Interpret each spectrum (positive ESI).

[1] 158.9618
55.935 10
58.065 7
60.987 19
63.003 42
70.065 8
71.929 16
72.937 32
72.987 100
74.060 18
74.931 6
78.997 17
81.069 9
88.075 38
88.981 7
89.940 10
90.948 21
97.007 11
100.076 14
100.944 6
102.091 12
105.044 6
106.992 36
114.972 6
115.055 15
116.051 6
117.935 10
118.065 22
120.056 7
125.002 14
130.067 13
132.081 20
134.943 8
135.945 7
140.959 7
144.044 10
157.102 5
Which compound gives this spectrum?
Likely inorganic or metal-containing ion. This scan alone may not settle the call. Estimated probability 0.78. Eluted at 190 s.

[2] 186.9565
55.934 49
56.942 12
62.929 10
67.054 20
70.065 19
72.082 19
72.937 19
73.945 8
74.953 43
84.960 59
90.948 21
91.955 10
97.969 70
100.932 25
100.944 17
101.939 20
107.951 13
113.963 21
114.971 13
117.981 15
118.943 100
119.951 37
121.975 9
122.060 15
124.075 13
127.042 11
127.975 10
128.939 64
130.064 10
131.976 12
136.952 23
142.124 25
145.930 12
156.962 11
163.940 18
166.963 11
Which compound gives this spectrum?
Likely inorganic or metal-containing ion. This scan alone may not settle the call. Estimated probability 0.78. Eluted at 193 s.

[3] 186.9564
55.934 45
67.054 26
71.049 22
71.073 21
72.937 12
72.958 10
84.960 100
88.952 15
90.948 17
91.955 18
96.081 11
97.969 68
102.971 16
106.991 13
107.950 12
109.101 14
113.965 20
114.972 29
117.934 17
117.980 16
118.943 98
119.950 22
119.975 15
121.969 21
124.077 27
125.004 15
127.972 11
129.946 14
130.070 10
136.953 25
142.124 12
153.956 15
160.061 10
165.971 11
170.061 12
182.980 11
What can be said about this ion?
Likely inorganic or metal-containing ion. This scan alone may not settle the call. Estimated probability 0.78. Eluted at 189 s.

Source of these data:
Instrument: maXis
Sample metadata: run type: blank
Title: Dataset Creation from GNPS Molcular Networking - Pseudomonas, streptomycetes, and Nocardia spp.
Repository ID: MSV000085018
